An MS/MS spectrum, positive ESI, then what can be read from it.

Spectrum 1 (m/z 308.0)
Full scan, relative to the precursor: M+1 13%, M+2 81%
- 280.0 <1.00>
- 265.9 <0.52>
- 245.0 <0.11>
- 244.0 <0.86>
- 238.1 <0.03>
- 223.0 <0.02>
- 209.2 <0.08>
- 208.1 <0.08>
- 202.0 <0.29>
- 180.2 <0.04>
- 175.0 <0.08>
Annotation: Likely inorganic or metal-containing ion. A better scan would help confirm this. (p = 0.78). Eluted at 3.2 min. Collision energy 35.

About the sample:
Organism listed for the study: Brassica oleracea var. capitata
Instrument: LTQ-FT (Thermo Fisher Scientific)
Run details: tissue: leaf; organism: Brassica oleracea var. capitata; cultivar: Teruyoshi
Project: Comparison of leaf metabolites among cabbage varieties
